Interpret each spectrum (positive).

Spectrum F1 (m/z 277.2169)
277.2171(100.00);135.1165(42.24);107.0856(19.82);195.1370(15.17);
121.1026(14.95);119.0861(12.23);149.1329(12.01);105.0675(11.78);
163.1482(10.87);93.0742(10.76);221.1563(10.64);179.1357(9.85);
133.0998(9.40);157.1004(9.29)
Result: Ion formula probably C18H29O2+. Estimated probability 0.87. RT = 342 s.
Peaks: m/z 277.2171 precursor | m/z 221.1563 C14H21O2+ | m/z 195.1370 C12H19O2+ | m/z 163.1482 C12H19+ | m/z 149.1329 C11H17+ | m/z 135.1165 C10H15+ | m/z 133.0998 C10H13+ | m/z 121.1026 C9H13+ | m/z 119.0861 C9H11+ | m/z 107.0856 C8H11+

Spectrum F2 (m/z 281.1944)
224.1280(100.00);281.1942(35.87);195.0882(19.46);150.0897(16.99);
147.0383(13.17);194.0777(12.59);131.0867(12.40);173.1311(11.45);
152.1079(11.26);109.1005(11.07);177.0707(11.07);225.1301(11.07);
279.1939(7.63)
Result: Ion formula probably C16H26NO3+. What was isolated is the M+1 isotope of that ion. Estimated probability 0.51. RT = 375 s

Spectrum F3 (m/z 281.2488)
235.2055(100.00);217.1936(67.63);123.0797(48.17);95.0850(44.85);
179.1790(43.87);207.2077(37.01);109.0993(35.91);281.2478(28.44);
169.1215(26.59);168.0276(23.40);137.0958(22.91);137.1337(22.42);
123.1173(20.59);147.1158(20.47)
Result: Tentatively the lipid FA 16:2 ethyl ester (C18H32O2, [M+H]+). Estimated probability 0.58. RT = 426 s.
Peaks: m/z 281.2478 precursor | m/z 235.2055 C16H27O+ | m/z 217.1936 C16H25+ | m/z 179.1790 C13H23+ | m/z 169.1215 C10H17O2+ | m/z 147.1158 C11H15+ | m/z 137.1337 C10H17+ | m/z 137.0958 C9H13O+ | m/z 123.1173 C9H15+ | m/z 123.0797 C8H11O+ | m/z 95.0850 C7H11+

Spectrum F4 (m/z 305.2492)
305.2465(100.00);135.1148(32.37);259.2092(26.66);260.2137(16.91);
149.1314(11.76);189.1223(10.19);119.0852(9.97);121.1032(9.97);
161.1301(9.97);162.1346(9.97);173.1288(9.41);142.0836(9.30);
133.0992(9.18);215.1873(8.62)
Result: Ion formula probably C20H33O2+. RT = 505 s

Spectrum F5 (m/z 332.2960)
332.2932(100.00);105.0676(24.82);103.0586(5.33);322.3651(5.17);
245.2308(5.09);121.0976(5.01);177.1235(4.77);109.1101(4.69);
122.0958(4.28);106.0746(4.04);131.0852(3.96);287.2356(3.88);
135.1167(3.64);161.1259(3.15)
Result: Ion formula probably C22H38NO+. RT = 573 s

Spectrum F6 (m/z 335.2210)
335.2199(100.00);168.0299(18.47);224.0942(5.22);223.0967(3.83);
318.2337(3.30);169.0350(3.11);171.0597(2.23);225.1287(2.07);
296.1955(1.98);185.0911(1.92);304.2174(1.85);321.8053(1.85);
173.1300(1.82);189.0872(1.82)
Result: Ion formula probably C18H32NaO4+. Another ion of the same compound would help confirm this. RT = 587 s

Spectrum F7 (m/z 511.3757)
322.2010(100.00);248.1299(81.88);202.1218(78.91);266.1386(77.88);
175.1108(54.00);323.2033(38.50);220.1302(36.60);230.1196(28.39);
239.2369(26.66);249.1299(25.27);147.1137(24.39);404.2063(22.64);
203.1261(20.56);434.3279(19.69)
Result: Ion formula probably C28H51N2O6+. Another ion of the same compound would help confirm this. Estimated probability 0.58. RT = 614 s.
Peaks: m/z 434.3279 C26H44NO4+ | m/z 322.2010 C18H28NO4+ | m/z 266.1386 C14H20NO4+ | m/z 249.1299 C18H17O+ | m/z 248.1299 C14H18NO3+ | m/z 239.2369 C16H31O+ | m/z 230.1196 C14H16NO2+ | m/z 202.1218 C13H16NO+ | m/z 175.1108 C12H15O+ | m/z 147.1137 C6H15N2O2+

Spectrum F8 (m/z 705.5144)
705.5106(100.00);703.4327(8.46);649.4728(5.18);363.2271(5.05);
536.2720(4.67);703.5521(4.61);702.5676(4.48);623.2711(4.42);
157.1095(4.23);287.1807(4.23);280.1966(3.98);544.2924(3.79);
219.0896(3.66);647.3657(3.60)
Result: Composition C36H74NaO11+; not identified further. Another ion of the same compound would help confirm this. RT = 624 s

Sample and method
Species: Cyanobacteria
MS platform: maXis
Preparation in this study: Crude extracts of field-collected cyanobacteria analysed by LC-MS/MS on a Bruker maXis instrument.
Run details: method: maXis LC-MS/MS; material: field-collected marine cyanobacteria crude extract
Project: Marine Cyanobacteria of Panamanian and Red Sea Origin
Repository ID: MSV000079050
